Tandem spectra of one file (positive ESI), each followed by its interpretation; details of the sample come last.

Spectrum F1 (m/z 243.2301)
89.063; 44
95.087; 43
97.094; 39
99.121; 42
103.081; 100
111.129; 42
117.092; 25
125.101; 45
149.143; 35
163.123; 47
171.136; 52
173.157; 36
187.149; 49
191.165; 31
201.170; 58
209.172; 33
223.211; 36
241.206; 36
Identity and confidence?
Unknown. RT 438 s.

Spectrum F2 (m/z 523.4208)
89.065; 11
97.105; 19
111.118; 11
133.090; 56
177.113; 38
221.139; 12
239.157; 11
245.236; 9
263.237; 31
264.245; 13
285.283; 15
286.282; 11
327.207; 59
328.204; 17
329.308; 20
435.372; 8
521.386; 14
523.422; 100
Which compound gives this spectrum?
Ion formula probably C28H59O8+. RT 443 s.

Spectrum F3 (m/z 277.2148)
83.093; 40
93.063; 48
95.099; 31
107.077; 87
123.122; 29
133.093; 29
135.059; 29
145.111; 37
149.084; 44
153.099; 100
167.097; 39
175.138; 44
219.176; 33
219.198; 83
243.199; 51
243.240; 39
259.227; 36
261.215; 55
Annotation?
Ion formula probably C18H29O2+. A better scan would help confirm this. Some main peaks are unassigned, so the spectrum may be mixed. RT 435 s.

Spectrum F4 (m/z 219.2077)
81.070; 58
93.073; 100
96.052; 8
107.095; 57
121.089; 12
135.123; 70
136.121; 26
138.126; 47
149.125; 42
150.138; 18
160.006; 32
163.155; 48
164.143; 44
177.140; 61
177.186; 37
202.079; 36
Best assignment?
Unknown. RT 436 s.

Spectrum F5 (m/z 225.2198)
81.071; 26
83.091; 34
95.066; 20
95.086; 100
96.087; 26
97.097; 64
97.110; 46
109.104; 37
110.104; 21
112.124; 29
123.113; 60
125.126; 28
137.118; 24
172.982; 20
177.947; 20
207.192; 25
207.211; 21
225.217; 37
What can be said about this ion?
Ion formula probably C15H29O+. Some main peaks are unassigned, so the spectrum may be mixed. RT 437 s.

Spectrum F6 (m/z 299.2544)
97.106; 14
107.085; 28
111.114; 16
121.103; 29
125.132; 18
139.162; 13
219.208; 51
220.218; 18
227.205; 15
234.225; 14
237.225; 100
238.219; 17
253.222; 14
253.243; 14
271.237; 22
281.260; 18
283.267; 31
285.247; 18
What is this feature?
Unassigned. RT 440 s.

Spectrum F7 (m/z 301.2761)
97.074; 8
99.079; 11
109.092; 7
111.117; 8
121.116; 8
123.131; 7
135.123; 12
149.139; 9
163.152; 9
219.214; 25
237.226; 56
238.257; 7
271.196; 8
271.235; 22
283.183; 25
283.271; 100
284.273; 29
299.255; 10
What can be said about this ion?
By mass alone: 111.117 C8H15+. RT 436 s.

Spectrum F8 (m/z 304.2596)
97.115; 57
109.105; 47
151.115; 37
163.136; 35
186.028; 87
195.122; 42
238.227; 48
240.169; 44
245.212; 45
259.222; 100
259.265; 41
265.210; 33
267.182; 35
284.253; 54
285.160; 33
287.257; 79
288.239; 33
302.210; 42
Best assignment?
The ion is C18H35NNaO+. This ion alone may not settle the call. RT 438 s.

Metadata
Organism or sample type: Homo sapiens
MS platform: maXis
Preparation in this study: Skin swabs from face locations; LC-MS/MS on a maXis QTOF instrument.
Sample metadata: treatment: Colgate facial cleanser; time: day 1, 0 hours after first use; material: facial skin swab
Dataset: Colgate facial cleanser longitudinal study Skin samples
